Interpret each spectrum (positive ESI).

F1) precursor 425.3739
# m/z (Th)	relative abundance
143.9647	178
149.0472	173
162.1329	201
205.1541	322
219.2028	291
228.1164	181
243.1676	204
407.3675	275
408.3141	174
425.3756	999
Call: Ion formula probably C30H49O+. A better scan would help confirm this. Some main peaks are unassigned, so the spectrum may be mixed. It comes off at 8.2 min.

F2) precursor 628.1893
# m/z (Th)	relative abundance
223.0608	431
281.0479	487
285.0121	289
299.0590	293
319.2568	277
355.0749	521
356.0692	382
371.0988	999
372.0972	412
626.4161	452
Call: No formula scored well. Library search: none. It comes off at 8.3 min.

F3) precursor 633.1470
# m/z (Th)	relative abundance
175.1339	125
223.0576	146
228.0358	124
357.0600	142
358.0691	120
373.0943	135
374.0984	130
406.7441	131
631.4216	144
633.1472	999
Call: Ion formula probably C27H30NaO16+. A better scan would help confirm this. It comes off at 8.2 min.

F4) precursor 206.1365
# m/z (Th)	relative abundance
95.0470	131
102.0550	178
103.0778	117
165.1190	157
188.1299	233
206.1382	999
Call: Ion formula probably C9H20NO4+. Confidence 0.64. It comes off at 8.3 min.
Annotated peaks: 102.0550 C4H8NO2+ (loss of C5H12O2); 188.1299 C9H18NO3+ (loss of H2O); 206.1382 precursor
Candidates for C9H19NO4 [M+H]+, with the chance of each: Dexpanthenol, CC(C)(CO)C(O)C(=O)NCCCO, p=0.48; other, p=0.52

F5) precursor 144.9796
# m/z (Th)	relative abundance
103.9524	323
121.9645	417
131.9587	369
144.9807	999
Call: Likely inorganic or metal-containing ion. Confidence 0.80. It comes off at 8.4 min.

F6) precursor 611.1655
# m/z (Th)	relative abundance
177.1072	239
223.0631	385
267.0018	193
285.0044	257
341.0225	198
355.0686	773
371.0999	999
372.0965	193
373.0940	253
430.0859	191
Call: Ion formula probably C27H31O16+. Another ion of the same compound would help confirm this. Confidence 0.85. It comes off at 8.2 min.
Annotated peaks: 341.0225 C6H13O16+; 371.0999 C16H19O10+

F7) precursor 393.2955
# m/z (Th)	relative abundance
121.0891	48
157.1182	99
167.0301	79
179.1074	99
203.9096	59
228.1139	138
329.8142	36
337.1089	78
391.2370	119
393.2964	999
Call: Ion formula probably C24H41O4+. A better scan would help confirm this. It comes off at 8.4 min.

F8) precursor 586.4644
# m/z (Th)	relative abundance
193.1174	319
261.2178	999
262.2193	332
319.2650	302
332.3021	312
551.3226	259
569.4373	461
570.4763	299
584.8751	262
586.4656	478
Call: Neutral losses: NH3 to 569.4373. No formula scored well. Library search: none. It comes off at 8.1 min.

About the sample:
Species: Homo sapiens
Instrument: maXis
Study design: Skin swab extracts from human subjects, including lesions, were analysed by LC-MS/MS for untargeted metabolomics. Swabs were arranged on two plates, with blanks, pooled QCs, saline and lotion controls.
Preparation in this study: Skin swab extracts analysed by LC-MS/MS on a maXis qTOF instrument.
Material: skin swab extract
Project: skin swabs
Tags: skin swabs, lesions
MassIVE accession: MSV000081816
